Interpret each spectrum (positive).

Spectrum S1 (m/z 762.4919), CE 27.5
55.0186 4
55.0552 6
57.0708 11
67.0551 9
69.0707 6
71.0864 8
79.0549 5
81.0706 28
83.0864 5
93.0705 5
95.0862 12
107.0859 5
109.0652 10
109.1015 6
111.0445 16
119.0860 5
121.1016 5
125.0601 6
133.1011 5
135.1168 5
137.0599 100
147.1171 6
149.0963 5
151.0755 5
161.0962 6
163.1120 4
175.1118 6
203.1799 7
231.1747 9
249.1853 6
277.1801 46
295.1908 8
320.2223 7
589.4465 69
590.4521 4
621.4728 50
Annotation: Mass differences fit C2H8NO4P to 621.4728. Low-mass fragments fit 147.1171 C11H15+, 133.1011 C10H13+, 125.0601 C7H9O2+, 119.0860 C9H11+, 111.0445 C6H7O2+, 109.1015 C8H13+, 109.0652 C7H9O+, 107.0859 C8H11+, 95.0862 C7H11+, 93.0705 C7H9+, 81.0706 C6H9+, 71.0864 C5H11+, 69.0707 C5H9+.

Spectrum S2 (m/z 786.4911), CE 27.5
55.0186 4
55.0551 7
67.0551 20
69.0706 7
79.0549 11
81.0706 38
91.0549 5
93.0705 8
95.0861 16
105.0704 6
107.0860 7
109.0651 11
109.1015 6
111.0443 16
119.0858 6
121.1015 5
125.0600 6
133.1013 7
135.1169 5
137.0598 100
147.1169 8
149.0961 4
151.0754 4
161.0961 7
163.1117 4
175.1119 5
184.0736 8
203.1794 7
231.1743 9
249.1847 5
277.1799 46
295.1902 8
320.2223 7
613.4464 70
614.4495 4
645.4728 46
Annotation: Mass differences fit C2H8NO4P to 645.4728. Low-mass fragments fit 147.1169 C11H15+, 133.1013 C10H13+, 125.0600 C7H9O2+, 119.0858 C9H11+, 111.0443 C6H7O2+, 109.1015 C8H13+, 109.0651 C7H9O+, 107.0860 C8H11+, 105.0704 C8H9+, 95.0861 C7H11+, 93.0705 C7H9+, 91.0549 C7H7+, 81.0706 C6H9+, 79.0549 C6H7+, 69.0706 C5H9+.

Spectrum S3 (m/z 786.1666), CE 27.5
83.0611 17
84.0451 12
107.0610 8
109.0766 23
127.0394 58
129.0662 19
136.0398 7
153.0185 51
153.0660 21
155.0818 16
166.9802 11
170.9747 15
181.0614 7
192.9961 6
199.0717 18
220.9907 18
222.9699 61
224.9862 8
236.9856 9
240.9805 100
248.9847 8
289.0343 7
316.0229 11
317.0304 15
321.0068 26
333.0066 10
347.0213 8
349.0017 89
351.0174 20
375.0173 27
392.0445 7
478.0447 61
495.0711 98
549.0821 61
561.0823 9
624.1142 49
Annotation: Mass differences fit C6H10O5 to 624.1142. Low-mass fragments fit 155.0818 C7H11N2O2+, 153.0660 C7H9N2O2+, 129.0662 C5H9N2O2+, 127.0394 C6H7O3+, 109.0766 C6H9N2+, 107.0610 C6H7N2+, 84.0451 C4H6NO+, 83.0611 C4H7N2+.

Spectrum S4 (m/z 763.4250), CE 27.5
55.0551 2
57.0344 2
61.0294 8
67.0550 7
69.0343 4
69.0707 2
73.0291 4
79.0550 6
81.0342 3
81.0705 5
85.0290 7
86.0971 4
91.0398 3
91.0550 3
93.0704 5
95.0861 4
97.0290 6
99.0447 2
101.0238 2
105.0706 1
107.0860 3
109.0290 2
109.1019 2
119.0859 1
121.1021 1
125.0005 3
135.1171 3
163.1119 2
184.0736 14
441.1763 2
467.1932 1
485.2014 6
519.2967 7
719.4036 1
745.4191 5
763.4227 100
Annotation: Low-mass fragments fit 163.1119 C11H15O+, 135.1171 C10H15+, 121.1021 C9H13+, 119.0859 C9H11+, 109.1019 C8H13+, 109.0290 C6H5O2+, 107.0860 C8H11+, 105.0706 C8H9+, 101.0238 C4H5O3+, 99.0447 C5H7O2+, 97.0290 C5H5O2+, 95.0861 C7H11+, 93.0704 C7H9+, 91.0550 C7H7+, 91.0398 C3H7O3+, 86.0971 C5H12N+, 85.0290 C4H5O2+, 81.0705 C6H9+, 81.0342 C5H5O+, 79.0550 C6H7+, 73.0291 C3H5O2+, 69.0707 C5H9+, 69.0343 C4H5O+, 67.0550 C5H7+.

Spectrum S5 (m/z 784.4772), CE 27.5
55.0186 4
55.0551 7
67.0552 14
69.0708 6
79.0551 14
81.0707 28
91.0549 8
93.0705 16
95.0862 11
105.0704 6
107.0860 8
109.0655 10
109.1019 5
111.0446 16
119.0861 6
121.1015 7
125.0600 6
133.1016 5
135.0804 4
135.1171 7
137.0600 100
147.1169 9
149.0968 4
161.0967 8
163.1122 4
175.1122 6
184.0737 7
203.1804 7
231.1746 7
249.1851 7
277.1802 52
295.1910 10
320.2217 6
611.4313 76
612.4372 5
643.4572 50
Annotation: Low-mass fragments fit 147.1169 C11H15+, 135.1171 C10H15+, 133.1016 C10H13+, 125.0600 C7H9O2+, 121.1015 C9H13+, 119.0861 C9H11+, 111.0446 C6H7O2+, 109.0655 C7H9O+, 107.0860 C8H11+, 105.0704 C8H9+, 95.0862 C7H11+, 93.0705 C7H9+, 91.0549 C7H7+, 81.0707 C6H9+, 79.0551 C6H7+.

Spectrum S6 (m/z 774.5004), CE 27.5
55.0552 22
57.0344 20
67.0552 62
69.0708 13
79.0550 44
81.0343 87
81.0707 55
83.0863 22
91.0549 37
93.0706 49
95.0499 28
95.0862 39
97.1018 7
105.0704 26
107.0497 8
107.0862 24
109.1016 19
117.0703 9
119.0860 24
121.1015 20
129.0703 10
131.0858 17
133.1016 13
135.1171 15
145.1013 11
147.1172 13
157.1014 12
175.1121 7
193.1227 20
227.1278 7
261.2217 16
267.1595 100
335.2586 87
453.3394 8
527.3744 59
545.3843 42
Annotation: Low-mass fragments fit 157.1014 C12H13+, 147.1172 C11H15+, 145.1013 C11H13+, 135.1171 C10H15+, 133.1016 C10H13+, 131.0858 C10H11+, 129.0703 C10H9+, 121.1015 C9H13+, 119.0860 C9H11+, 117.0703 C9H9+, 109.1016 C8H13+, 107.0862 C8H11+, 107.0497 C7H7O+, 105.0704 C8H9+, 97.1018 C7H13+, 95.0862 C7H11+, 95.0499 C6H7O+, 93.0706 C7H9+, 91.0549 C7H7+, 83.0863 C6H11+, 81.0707 C6H9+, 81.0343 C5H5O+, 79.0550 C6H7+.

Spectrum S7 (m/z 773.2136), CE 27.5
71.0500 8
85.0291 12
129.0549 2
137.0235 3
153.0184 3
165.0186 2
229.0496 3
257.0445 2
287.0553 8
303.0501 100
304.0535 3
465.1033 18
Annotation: Ion C33H41O21+, likely [M+H]+ of C33H40O21; structure open. Likely class: Flavonoids.
Chance of each structure for C33H40O21 [M+H]+: CC1OC(OC2C(Oc3c(-c4ccc(O)c(O)c4)oc4cc(OC5OC(CO)C(O)C(O)C5O)cc(O)c4c3=O)OC(CO)C(O)C2O)C(O)C(O)C1O 0.08; CC1OC(OCC2OC(Oc3c(-c4ccc(O)cc4)oc4cc(O)c(OC5OC(CO)C(O)C(O)C5O)c(O)c4c3=O)C(O)C(O)C2O)C(O)C(O)C1O 0.04; CC1OC(OCC2OC(Oc3cc(O)c4c(=O)c(OC5OC(CO)C(O)C(O)C5O)c(-c5ccc(O)c(O)c5)oc4c3)C(O)C(O)C2O)C(O)C(O)C1O 0.03; something else 0.85
Assigned peaks: 71.0500: C4H7O+; 85.0291: C4H5O2+; 287.0553: C15H11O6+; 303.0501: C15H11O7+; 465.1033: C21H21O12+

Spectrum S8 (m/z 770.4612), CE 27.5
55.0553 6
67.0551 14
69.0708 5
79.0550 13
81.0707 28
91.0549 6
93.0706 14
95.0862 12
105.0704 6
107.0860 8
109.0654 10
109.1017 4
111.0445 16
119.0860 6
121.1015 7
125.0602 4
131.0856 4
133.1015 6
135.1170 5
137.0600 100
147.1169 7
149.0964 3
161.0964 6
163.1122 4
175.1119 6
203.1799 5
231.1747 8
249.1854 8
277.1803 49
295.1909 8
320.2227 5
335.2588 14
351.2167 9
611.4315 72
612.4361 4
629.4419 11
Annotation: Mass differences fit C2H8NO4P to 629.4419. Low-mass fragments fit 147.1169 C11H15+, 135.1170 C10H15+, 133.1015 C10H13+, 121.1015 C9H13+, 119.0860 C9H11+, 111.0445 C6H7O2+, 109.0654 C7H9O+, 107.0860 C8H11+, 105.0704 C8H9+, 95.0862 C7H11+, 93.0706 C7H9+, 91.0549 C7H7+, 81.0707 C6H9+, 79.0550 C6H7+.

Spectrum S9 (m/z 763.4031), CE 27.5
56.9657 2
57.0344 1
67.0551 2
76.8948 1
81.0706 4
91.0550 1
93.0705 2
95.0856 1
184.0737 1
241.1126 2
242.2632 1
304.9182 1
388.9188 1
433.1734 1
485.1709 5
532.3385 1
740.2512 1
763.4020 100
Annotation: Low-mass fragments fit 95.0856 C7H11+, 93.0705 C7H9+, 91.0550 C7H7+, 81.0706 C6H9+.

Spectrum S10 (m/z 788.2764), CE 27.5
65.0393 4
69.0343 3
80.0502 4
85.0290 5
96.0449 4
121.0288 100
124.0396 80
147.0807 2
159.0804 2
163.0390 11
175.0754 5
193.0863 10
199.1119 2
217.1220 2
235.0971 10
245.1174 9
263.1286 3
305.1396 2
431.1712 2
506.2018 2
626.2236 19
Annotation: Tentative composition C38H46NO17+.
Assigned peaks: 85.0290: C4H5O2+; 121.0288: C7H5O2+; 124.0396: C6H6NO2+; 163.0390: C9H7O3+; 175.0754: C11H11O2+; 193.0863: C11H13O3+; 235.0971: C13H15O4+; 245.1174: C15H17O3+; 626.2236: C32H36NO12+

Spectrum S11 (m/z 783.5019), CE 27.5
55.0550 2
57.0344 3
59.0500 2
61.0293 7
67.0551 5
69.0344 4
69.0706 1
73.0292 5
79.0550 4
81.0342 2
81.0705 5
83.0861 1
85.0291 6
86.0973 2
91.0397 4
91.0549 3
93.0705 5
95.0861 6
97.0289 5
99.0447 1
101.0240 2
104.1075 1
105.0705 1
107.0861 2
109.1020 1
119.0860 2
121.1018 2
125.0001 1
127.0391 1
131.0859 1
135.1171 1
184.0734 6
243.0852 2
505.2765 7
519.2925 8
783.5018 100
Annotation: Low-mass fragments fit 135.1171 C10H15+, 131.0859 C10H11+, 127.0391 C6H7O3+, 121.1018 C9H13+, 119.0860 C9H11+, 109.1020 C8H13+, 107.0861 C8H11+, 105.0705 C8H9+, 104.1075 C5H14NO+, 101.0240 C4H5O3+, 99.0447 C5H7O2+, 97.0289 C5H5O2+, 95.0861 C7H11+, 93.0705 C7H9+, 91.0549 C7H7+, 91.0397 C3H7O3+, 86.0973 C5H12N+, 85.0291 C4H5O2+, 83.0861 C6H11+, 81.0705 C6H9+, 81.0342 C5H5O+, 79.0550 C6H7+, 73.0292 C3H5O2+, 69.0706 C5H9+.

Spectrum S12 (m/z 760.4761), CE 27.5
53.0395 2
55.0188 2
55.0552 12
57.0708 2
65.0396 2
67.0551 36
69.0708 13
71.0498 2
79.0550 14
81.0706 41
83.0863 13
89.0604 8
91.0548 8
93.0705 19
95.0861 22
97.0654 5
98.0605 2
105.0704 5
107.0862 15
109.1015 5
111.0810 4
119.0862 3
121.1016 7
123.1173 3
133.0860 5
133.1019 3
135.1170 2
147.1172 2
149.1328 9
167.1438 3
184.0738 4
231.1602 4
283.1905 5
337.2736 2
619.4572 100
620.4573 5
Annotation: Tentative composition C39H71NO11P+.
Assigned peaks: 55.0552: C4H7+; 67.0551: C5H7+; 69.0708: C5H9+; 79.0550: C6H7+; 81.0706: C6H9+; 83.0863: C6H11+; 91.0548: C7H7+; 93.0705: C7H9+; 95.0861: C7H11+; 97.0654: C6H9O+; 105.0704: C8H9+; 107.0862: C8H11+; 109.1015: C8H13+; 121.1016: C9H13+; 149.1328: C11H17+; 184.0738: C5H15NO4P+; 283.1905: C16H27O4+; 619.4572: C37H63O7+

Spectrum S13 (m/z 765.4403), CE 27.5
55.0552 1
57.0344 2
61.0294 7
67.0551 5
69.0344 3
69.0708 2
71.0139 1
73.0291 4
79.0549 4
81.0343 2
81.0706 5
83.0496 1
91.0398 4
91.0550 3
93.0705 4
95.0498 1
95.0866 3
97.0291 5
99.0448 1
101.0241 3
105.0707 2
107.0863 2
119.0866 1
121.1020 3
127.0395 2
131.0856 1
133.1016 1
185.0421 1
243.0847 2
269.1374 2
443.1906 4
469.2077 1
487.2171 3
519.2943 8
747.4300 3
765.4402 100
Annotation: Ion C39H66NaO13+, likely [M+Na]+ of C39H66O13; structure open.
Assigned peaks: 55.0552: C4H7+; 57.0344: C3H5O+; 61.0294: C2H5O2+; 67.0551: C5H7+; 69.0344: C4H5O+; 69.0708: C5H9+; 71.0139: C3H3O2+; 73.0291: C3H5O2+; 79.0549: C6H7+; 81.0343: C5H5O+; 81.0706: C6H9+; 83.0496: C5H7O+; 91.0398: C3H7O3+; 91.0550: C7H7+; 93.0705: C7H9+; 95.0498: C6H7O+; 95.0866: C7H11+; 97.0291: C5H5O2+; 99.0448: C5H7O2+; 101.0241: C4H5O3+; 105.0707: C8H9+; 107.0863: C8H11+; 119.0866: C9H11+; 121.1020: C9H13+; 127.0395: C6H7O3+; 131.0856: C10H11+; 133.1016: C10H13+; 185.0421: C6H10NaO5+; 243.0847: C9H16NaO6+; 269.1374: C12H22NaO5+; 443.1906: C19H32NaO10+; 469.2077: C23H33O10+; 519.2943: C27H44NaO8+; 747.4300: C39H64NaO12+ (H2O lost); 765.4402: precursor

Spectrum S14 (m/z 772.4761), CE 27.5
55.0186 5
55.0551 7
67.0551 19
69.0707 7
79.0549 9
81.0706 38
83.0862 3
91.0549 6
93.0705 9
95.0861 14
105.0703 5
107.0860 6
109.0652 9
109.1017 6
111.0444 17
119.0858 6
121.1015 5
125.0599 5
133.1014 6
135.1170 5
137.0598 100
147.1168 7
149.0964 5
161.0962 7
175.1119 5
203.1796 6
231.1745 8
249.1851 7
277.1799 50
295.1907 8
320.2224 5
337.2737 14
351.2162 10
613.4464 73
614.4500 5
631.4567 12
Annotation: Mass differences fit C2H8NO4P to 631.4567. Low-mass fragments fit 147.1168 C11H15+, 133.1014 C10H13+, 125.0599 C7H9O2+, 121.1015 C9H13+, 119.0858 C9H11+, 111.0444 C6H7O2+, 109.1017 C8H13+, 109.0652 C7H9O+, 107.0860 C8H11+, 95.0861 C7H11+, 93.0705 C7H9+, 91.0549 C7H7+, 81.0706 C6H9+, 79.0549 C6H7+, 67.0551 C5H7+.

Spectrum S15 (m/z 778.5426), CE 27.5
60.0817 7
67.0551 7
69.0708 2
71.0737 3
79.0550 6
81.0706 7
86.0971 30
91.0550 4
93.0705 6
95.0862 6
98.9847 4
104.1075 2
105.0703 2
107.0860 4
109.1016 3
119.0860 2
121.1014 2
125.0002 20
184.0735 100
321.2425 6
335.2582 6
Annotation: Low-mass fragments fit 95.0862 C7H11+, 93.0705 C7H9+, 86.0971 C5H12N+, 81.0706 C6H9+, 79.0550 C6H7+.

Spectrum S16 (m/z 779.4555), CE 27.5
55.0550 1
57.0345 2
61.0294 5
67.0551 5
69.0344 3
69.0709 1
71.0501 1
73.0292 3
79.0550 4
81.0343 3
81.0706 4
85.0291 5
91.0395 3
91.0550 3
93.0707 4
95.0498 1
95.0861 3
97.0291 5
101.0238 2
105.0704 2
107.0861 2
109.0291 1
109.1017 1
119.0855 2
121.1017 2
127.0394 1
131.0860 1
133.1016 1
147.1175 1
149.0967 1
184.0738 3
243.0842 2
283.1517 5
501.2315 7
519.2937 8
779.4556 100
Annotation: Low-mass fragments fit 149.0967 C10H13O+, 147.1175 C11H15+, 133.1016 C10H13+, 131.0860 C10H11+, 127.0394 C6H7O3+, 121.1017 C9H13+, 119.0855 C9H11+, 109.1017 C8H13+, 109.0291 C6H5O2+, 107.0861 C8H11+, 105.0704 C8H9+, 101.0238 C4H5O3+, 97.0291 C5H5O2+, 95.0861 C7H11+, 95.0498 C6H7O+, 93.0707 C7H9+, 91.0550 C7H7+, 91.0395 C3H7O3+, 85.0291 C4H5O2+, 81.0706 C6H9+, 81.0343 C5H5O+, 79.0550 C6H7+, 73.0292 C3H5O2+.

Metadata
Source given for the study: Euonymus alatus
Instrument: Q Exactive
Dataset: Reference metabolome of Euonymus alatus, several tissues, redundant spectra removed
